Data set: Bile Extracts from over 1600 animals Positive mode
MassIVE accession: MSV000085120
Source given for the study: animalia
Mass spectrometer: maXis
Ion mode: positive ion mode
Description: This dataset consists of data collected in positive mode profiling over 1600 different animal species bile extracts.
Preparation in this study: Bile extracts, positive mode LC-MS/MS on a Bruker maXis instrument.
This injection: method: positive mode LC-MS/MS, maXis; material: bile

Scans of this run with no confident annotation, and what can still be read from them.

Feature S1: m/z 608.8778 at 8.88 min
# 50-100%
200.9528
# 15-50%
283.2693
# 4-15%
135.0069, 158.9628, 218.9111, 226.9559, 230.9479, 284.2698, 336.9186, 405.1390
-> Likely inorganic or metal-containing ion.

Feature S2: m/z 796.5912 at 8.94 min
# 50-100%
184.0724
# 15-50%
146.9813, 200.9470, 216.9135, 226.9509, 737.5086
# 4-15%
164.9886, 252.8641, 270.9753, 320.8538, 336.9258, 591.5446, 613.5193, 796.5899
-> Ion formula probably C45H83NO8P+.
Peak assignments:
m/z 184.0724 C5H15NO4P+
m/z 613.5193 C40H69O4+
m/z 737.5086 C42H74O8P+ loss of C3H9N
m/z 796.5899 C45H83NO8P+ (precursor)

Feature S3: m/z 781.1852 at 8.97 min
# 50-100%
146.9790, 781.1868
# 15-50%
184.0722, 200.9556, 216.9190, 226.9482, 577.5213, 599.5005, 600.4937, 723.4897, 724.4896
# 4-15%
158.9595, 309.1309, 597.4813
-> Likely siloxane background ion. A better scan would help confirm this.

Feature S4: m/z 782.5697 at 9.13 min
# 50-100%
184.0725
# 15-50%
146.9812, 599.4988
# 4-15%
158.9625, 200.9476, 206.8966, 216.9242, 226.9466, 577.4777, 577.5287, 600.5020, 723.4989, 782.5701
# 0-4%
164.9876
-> Likely the lipid PC 36:4 (C44H80NO8P, [M+H]+).
Peak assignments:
m/z 184.0725 C5H15NO4P+
m/z 723.4989 C41H72O8P+ loss of C3H9N
m/z 782.5701 C44H81NO8P+ (precursor)

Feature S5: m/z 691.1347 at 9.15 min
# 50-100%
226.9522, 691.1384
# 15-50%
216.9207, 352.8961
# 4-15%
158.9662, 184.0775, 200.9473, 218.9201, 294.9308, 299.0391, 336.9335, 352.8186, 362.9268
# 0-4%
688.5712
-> Likely inorganic or metal-containing ion. A better scan would help confirm this.

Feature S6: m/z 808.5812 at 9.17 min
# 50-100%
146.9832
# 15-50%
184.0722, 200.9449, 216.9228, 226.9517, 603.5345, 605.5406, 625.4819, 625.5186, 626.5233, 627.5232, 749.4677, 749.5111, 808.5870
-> Likely formula C44H84NO8P ([M+Na]+, ion C44H84NNaO8P+). Class: Glycerophospholipids.
Peak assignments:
m/z 749.5111 C41H75NaO8P+ loss of C3H9N
m/z 808.5870 C44H84NNaO8P+ (precursor)

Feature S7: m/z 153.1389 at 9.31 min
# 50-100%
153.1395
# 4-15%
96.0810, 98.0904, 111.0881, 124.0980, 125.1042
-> Ion formula C9H17N2+; adduct and structure open.

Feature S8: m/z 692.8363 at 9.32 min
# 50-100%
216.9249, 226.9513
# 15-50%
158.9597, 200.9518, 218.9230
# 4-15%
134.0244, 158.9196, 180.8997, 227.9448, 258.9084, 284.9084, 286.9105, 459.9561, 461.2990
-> Likely inorganic or metal-containing ion.

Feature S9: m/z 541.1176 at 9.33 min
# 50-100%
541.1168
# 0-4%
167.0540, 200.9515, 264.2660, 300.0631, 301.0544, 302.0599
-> Likely siloxane background ion. A better scan would help confirm this.

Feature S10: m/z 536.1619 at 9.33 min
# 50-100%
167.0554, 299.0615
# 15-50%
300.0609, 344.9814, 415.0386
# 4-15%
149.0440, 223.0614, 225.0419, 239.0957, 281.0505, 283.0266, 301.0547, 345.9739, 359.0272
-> Likely siloxane background ion.

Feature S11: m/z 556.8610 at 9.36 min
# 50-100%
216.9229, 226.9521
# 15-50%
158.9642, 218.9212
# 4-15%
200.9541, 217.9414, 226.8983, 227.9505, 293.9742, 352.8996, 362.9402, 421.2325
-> Likely inorganic or metal-containing ion.

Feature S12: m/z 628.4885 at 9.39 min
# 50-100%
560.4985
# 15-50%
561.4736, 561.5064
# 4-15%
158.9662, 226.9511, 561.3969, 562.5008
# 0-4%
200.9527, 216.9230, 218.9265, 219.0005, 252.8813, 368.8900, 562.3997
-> Ion formula probably C37H67NNaO5+. Another ion of the same compound would help confirm this.

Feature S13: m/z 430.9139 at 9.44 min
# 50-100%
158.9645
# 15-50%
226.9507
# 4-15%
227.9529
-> Likely salt cluster ion: C6O6F9Na4+.

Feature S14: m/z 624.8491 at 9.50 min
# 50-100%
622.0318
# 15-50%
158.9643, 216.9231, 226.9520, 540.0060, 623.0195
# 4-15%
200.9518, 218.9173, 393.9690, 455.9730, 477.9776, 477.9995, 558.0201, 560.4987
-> Likely inorganic or metal-containing ion. A better scan would help confirm this.

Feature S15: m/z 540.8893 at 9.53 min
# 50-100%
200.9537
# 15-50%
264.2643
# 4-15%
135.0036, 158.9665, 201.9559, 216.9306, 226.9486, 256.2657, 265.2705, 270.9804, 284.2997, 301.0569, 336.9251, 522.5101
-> Likely inorganic or metal-containing ion. A better scan would help confirm this.

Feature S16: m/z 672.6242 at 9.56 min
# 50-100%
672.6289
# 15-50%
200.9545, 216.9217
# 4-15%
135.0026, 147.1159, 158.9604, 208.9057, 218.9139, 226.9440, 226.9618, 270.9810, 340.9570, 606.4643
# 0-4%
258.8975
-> Likely inorganic or metal-containing ion. A better scan would help confirm this.

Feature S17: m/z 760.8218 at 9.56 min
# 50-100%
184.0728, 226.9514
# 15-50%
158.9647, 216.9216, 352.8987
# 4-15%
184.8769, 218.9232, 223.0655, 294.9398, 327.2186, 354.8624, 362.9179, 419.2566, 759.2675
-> Likely salt cluster ion: C10H10O20ClNa12+. A better scan would help confirm this.

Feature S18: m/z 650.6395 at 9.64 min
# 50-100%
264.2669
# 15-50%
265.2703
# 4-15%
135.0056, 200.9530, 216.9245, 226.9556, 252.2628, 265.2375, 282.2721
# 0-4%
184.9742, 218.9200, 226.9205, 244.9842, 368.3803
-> Tentatively the lipid Cer 42:1;O2 (C42H83NO3, [M+H]+). A better scan would help confirm this.
Peak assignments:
m/z 264.2669 C18H34N+

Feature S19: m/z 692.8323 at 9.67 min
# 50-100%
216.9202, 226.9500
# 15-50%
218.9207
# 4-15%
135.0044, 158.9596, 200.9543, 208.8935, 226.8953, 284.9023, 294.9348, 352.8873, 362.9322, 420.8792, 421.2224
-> Likely inorganic or metal-containing ion.

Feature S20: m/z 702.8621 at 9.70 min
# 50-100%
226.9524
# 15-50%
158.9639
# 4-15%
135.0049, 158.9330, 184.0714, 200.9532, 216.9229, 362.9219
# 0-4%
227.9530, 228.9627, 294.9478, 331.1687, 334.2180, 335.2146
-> Likely salt cluster ion: C7H14O21P2Na9+. A better scan would help confirm this.

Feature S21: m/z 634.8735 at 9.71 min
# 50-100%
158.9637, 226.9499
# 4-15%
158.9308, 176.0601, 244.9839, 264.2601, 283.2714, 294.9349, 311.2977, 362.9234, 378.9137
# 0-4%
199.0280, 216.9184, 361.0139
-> Likely inorganic or metal-containing ion.

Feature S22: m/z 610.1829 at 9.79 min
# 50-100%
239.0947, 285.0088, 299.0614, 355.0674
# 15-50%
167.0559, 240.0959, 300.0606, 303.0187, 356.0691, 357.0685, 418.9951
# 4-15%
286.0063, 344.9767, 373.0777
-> Likely siloxane background ion.

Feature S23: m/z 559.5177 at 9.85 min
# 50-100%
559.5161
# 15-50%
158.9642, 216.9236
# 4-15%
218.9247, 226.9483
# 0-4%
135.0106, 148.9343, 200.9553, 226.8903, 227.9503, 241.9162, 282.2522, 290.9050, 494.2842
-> Likely inorganic or metal-containing ion.

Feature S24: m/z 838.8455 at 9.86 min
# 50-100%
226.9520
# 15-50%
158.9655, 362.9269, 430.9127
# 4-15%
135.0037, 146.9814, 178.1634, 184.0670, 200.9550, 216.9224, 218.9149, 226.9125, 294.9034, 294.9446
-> Likely salt cluster ion: C12H8O20F6Na11+.

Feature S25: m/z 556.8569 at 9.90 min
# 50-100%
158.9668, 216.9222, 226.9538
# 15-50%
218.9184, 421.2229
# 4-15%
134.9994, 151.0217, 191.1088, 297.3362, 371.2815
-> Likely inorganic or metal-containing ion.

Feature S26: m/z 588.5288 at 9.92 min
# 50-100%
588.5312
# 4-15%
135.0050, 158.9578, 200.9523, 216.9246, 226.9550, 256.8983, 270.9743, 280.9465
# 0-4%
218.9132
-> Likely inorganic or metal-containing ion. A better scan would help confirm this.

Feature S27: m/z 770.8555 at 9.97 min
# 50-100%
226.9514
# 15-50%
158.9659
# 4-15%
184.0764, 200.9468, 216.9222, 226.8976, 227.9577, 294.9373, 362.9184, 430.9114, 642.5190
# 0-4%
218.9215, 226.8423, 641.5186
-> Likely salt cluster ion: C11H7O18F6Na10+.

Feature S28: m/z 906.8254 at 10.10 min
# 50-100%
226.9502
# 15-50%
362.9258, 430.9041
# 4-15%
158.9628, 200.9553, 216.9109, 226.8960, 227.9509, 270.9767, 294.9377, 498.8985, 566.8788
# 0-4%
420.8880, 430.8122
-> Likely salt cluster ion: C13H13O26Na14+. A better scan would help confirm this.

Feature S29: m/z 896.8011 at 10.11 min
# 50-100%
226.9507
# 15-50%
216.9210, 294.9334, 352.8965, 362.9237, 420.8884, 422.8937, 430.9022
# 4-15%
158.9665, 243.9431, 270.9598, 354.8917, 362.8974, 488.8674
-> Likely salt cluster ion: C12H12O24ClNa14+.
